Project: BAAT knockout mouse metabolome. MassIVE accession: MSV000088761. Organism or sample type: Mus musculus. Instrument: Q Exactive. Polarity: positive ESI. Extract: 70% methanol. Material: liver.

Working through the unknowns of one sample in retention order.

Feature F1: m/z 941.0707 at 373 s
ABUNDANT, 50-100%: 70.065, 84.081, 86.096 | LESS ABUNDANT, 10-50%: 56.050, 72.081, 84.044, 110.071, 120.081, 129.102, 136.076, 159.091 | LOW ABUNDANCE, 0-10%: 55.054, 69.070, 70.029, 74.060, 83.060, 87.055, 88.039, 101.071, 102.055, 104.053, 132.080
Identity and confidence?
Small ions: 86.096 C5H12N+, 84.081 C5H10N+, 84.044 C4H6NO+, 72.081 C4H10N+, 70.065 C4H8N+. Possible markers: 86.096 (leucine or isoleucine immonium), 84.081 (lysine or pipecolate immonium), 84.044 (glutamate or glutamine fragment). Formula: undetermined. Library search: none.

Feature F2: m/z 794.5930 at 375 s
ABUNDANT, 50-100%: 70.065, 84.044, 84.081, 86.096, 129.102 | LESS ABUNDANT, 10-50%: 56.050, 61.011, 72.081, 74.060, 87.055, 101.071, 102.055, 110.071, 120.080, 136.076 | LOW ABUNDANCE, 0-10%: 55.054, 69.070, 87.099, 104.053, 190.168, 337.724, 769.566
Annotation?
Small ions: 86.096 C5H12N+, 84.081 C5H10N+, 84.044 C4H6NO+, 70.065 C4H8N+, 56.050 C3H6N+. Possible markers: 86.096 (leucine or isoleucine immonium), 84.081 (lysine or pipecolate immonium), 84.044 (glutamate or glutamine fragment). Formula: undetermined. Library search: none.

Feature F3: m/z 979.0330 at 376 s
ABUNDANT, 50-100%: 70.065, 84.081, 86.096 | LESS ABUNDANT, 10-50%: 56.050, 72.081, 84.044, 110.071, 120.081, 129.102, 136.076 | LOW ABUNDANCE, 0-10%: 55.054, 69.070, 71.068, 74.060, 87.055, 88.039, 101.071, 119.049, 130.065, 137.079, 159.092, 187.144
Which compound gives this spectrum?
Small ions: 110.071 C5H8N3+, 86.096 C5H12N+, 84.081 C5H10N+, 72.081 C4H10N+, 70.065 C4H8N+. Possible markers: 110.071 (histidine immonium), 86.096 (leucine or isoleucine immonium), 84.081 (lysine or pipecolate immonium). Formula: undetermined. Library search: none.

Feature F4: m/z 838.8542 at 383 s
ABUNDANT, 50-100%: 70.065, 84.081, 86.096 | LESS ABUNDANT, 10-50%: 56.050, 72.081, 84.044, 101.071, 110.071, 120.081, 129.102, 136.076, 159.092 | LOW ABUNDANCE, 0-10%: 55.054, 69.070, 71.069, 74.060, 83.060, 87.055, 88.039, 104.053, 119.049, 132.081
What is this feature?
Small ions: 110.071 C5H8N3+, 86.096 C5H12N+, 84.081 C5H10N+, 84.044 C4H6NO+, 70.065 C4H8N+. Possible markers: 110.071 (histidine immonium), 86.096 (leucine or isoleucine immonium), 84.081 (lysine or pipecolate immonium). Formula: undetermined. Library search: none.

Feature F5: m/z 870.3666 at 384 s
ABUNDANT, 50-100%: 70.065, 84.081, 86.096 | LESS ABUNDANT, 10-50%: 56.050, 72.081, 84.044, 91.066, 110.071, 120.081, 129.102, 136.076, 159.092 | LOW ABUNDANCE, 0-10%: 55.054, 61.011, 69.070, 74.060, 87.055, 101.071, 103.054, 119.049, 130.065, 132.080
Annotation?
Small ions: 110.071 C5H8N3+, 86.096 C5H12N+, 84.081 C5H10N+, 84.044 C4H6NO+, 70.065 C4H8N+. Possible markers: 110.071 (histidine immonium), 86.096 (leucine or isoleucine immonium), 84.081 (lysine or pipecolate immonium). Formula: undetermined. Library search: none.

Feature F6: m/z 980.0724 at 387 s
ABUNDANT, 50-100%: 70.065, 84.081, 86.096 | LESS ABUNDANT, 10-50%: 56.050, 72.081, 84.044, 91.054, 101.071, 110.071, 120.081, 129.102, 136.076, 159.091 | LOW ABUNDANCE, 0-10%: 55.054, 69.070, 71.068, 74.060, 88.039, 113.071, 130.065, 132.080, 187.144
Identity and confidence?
Small ions: 110.071 C5H8N3+, 86.096 C5H12N+, 84.081 C5H10N+, 84.044 C4H6NO+, 70.065 C4H8N+. Possible markers: 110.071 (histidine immonium), 86.096 (leucine or isoleucine immonium), 84.081 (lysine or pipecolate immonium). Formula: undetermined. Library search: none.

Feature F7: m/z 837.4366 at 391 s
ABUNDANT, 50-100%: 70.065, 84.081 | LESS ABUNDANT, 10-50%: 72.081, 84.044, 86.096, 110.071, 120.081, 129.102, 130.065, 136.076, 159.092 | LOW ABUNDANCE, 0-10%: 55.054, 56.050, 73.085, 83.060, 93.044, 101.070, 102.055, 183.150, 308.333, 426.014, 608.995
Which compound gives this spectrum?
Small ions: 110.071 C5H8N3+, 86.096 C5H12N+, 84.081 C5H10N+, 84.044 C4H6NO+, 70.065 C4H8N+. Possible markers: 110.071 (histidine immonium), 86.096 (leucine or isoleucine immonium), 84.081 (lysine or pipecolate immonium). Formula: undetermined. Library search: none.

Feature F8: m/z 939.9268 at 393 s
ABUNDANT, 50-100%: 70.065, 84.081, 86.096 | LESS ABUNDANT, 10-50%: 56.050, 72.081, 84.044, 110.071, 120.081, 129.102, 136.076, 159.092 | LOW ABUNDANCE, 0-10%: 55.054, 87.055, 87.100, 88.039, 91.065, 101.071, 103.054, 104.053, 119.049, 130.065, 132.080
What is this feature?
Small ions: 110.071 C5H8N3+, 86.096 C5H12N+, 84.081 C5H10N+, 84.044 C4H6NO+, 70.065 C4H8N+. Possible markers: 110.071 (histidine immonium), 86.096 (leucine or isoleucine immonium), 84.081 (lysine or pipecolate immonium). Formula: undetermined. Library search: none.

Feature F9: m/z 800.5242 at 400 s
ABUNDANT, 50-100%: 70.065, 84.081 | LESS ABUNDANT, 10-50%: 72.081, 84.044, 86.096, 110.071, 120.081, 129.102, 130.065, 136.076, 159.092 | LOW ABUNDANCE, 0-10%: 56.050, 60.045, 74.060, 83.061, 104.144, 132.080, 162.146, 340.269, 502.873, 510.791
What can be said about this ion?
Small ions: 110.071 C5H8N3+, 86.096 C5H12N+, 84.081 C5H10N+, 84.044 C4H6NO+, 70.065 C4H8N+. Possible markers: 110.071 (histidine immonium), 86.096 (leucine or isoleucine immonium), 84.081 (lysine or pipecolate immonium). Formula: undetermined. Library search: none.

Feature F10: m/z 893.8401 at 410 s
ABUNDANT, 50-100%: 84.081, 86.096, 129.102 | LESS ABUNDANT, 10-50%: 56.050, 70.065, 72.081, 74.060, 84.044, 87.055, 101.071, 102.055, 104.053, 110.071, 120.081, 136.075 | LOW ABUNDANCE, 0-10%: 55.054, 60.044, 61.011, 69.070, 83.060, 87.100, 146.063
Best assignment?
Small ions: 86.096 C5H12N+, 84.081 C5H10N+, 84.044 C4H6NO+, 70.065 C4H8N+, 56.050 C3H6N+. Possible markers: 86.096 (leucine or isoleucine immonium), 84.081 (lysine or pipecolate immonium), 84.044 (glutamate or glutamine fragment). Formula: undetermined. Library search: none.

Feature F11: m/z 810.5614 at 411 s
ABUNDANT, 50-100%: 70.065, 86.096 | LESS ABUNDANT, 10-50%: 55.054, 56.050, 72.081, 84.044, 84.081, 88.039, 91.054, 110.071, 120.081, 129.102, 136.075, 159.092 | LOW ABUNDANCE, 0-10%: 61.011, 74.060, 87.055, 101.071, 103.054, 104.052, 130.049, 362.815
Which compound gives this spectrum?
Small ions: 86.096 C5H12N+, 84.081 C5H10N+, 84.044 C4H6NO+, 72.081 C4H10N+, 70.065 C4H8N+. Possible markers: 86.096 (leucine or isoleucine immonium), 84.081 (lysine or pipecolate immonium), 84.044 (glutamate or glutamine fragment). Formula: undetermined. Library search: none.

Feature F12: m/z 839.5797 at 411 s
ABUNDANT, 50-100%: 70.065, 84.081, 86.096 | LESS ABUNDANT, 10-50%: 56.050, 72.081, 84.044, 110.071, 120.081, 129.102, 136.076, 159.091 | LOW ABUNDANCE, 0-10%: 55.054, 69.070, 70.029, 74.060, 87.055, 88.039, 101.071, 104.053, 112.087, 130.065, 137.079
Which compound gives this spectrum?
Small ions: 86.096 C5H12N+, 84.081 C5H10N+, 84.044 C4H6NO+, 72.081 C4H10N+, 70.065 C4H8N+. Possible markers: 86.096 (leucine or isoleucine immonium), 84.081 (lysine or pipecolate immonium), 84.044 (glutamate or glutamine fragment). Formula: undetermined. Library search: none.

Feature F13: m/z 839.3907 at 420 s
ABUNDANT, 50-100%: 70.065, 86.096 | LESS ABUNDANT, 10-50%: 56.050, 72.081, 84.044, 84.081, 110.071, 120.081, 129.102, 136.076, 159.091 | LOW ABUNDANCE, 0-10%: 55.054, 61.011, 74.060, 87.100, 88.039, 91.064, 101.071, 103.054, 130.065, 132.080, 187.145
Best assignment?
Small ions: 110.071 C5H8N3+, 86.096 C5H12N+, 84.081 C5H10N+, 84.044 C4H6NO+, 70.065 C4H8N+. Possible markers: 110.071 (histidine immonium), 86.096 (leucine or isoleucine immonium), 84.081 (lysine or pipecolate immonium). Formula: undetermined. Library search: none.

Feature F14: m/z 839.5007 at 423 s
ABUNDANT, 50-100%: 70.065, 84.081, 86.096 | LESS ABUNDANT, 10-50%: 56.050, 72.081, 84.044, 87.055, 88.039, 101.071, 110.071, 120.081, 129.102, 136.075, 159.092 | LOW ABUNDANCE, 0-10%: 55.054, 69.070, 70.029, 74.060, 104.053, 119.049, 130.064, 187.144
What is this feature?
Small ions: 86.096 C5H12N+, 84.081 C5H10N+, 84.044 C4H6NO+, 72.081 C4H10N+, 70.065 C4H8N+. Possible markers: 86.096 (leucine or isoleucine immonium), 84.081 (lysine or pipecolate immonium), 84.044 (glutamate or glutamine fragment). Formula: undetermined. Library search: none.

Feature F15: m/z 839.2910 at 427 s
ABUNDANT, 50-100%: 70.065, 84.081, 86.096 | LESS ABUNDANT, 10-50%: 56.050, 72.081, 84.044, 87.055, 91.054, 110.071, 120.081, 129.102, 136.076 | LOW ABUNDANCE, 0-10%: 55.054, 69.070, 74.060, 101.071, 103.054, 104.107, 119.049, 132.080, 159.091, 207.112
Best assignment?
Small ions: 86.096 C5H12N+, 84.081 C5H10N+, 84.044 C4H6NO+, 72.081 C4H10N+, 70.065 C4H8N+. Possible markers: 86.096 (leucine or isoleucine immonium), 84.081 (lysine or pipecolate immonium), 84.044 (glutamate or glutamine fragment). Formula: undetermined. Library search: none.

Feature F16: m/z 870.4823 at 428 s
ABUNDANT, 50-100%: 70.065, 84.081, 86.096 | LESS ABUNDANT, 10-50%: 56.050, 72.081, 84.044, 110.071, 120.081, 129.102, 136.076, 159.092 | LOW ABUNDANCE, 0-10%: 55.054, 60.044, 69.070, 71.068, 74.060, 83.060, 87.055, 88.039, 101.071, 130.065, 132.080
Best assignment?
Small ions: 110.071 C5H8N3+, 86.096 C5H12N+, 84.081 C5H10N+, 84.044 C4H6NO+, 70.065 C4H8N+. Possible markers: 110.071 (histidine immonium), 84.081 (lysine or pipecolate immonium), 84.044 (glutamate or glutamine fragment). Formula: undetermined. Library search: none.

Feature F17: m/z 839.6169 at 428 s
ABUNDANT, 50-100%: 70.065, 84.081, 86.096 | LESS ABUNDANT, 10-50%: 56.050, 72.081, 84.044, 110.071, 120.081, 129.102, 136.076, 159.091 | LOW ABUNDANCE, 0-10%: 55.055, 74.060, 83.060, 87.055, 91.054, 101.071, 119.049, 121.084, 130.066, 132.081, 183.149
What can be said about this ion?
Small ions: 86.096 C5H12N+, 84.081 C5H10N+, 84.044 C4H6NO+, 72.081 C4H10N+, 70.065 C4H8N+. Possible markers: 86.096 (leucine or isoleucine immonium), 84.081 (lysine or pipecolate immonium), 84.044 (glutamate or glutamine fragment). Formula: undetermined. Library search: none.

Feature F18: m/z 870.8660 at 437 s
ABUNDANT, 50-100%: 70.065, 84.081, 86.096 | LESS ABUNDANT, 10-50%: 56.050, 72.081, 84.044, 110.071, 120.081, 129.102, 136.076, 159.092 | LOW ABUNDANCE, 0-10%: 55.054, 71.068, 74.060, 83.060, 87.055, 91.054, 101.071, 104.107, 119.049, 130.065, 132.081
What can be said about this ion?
Small ions: 110.071 C5H8N3+, 86.096 C5H12N+, 84.081 C5H10N+, 84.044 C4H6NO+, 70.065 C4H8N+. Possible markers: 110.071 (histidine immonium), 86.096 (leucine or isoleucine immonium), 84.081 (lysine or pipecolate immonium). Formula: undetermined. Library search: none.

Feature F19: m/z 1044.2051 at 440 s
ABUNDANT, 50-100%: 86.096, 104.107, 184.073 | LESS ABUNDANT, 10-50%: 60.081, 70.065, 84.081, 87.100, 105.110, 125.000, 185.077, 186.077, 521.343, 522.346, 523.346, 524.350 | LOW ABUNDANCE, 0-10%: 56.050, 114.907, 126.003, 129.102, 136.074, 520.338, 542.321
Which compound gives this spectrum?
Small ions: 104.107 C5H14NO+, 86.096 C5H12N+, 84.081 C5H10N+, 70.065 C4H8N+, 60.081 C3H10N+. Possible markers: 104.107 (choline), 70.065 (proline immonium). Formula: undetermined. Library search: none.

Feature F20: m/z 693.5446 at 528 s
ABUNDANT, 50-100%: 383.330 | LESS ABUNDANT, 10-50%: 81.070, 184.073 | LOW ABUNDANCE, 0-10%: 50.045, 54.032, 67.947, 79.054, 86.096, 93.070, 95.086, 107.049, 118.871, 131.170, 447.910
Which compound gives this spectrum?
Tentative formulas, best first: C45H73O5+ (67% of fragment height). The first would be C45H72O5 as [M+H]+. If C45H73O5+: fragments: 383.330 C27H43O+, 107.049 C7H7O+, 95.086 C7H11+, 93.070 C7H9+, 81.070 C6H9+, 79.054 C6H7+. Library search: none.

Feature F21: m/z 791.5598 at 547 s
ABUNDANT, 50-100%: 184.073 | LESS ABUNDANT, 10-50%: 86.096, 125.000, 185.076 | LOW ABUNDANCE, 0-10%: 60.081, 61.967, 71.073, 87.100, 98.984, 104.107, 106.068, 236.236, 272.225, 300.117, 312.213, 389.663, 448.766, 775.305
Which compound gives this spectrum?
Tentative composition C42H81NO10P+. What was isolated is the M+1 isotope of that ion.

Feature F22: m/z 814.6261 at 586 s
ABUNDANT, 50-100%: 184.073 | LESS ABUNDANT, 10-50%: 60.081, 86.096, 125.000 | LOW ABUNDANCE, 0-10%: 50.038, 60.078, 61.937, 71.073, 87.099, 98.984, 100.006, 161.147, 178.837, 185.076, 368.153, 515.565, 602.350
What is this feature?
Small ions: 86.096 C5H12N+, 60.081 C3H10N+. Formula: undetermined. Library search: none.
